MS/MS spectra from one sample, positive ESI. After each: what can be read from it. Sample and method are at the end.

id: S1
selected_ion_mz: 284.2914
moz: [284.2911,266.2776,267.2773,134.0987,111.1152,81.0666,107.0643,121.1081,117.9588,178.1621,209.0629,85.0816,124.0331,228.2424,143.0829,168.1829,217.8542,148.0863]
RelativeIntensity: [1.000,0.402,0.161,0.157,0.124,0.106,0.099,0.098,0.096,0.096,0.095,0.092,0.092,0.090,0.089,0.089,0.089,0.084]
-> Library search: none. No formula scored well. RT 9.3 min.

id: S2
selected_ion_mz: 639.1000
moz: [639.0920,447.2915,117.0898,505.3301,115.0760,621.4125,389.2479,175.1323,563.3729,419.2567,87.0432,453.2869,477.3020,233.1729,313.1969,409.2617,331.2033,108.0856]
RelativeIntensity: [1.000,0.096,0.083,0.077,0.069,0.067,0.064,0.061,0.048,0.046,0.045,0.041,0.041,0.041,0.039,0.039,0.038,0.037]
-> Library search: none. No formula scored well. Small ions: 115.0760 C6H11O2+, 87.0432 C4H7O2+. RT 10.0 min.

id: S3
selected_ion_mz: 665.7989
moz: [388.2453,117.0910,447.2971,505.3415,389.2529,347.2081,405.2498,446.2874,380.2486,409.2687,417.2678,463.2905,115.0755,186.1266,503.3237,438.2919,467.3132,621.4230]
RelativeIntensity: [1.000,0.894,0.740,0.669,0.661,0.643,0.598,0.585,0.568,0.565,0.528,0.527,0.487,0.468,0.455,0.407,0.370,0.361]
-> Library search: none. No formula scored well. Small ions: 117.0910 C6H13O2+, 115.0755 C6H11O2+. RT 10.2 min.

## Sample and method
Source: Mus musculus
MS platform: maXis
This injection: time: day after treatment: d16; treatment: drinking water only (control); method: C18 reverse phase, positive ESI LC-MS/MS; material: feces; treatment stage: Post-treatment
Tags: Metabolomics
Repository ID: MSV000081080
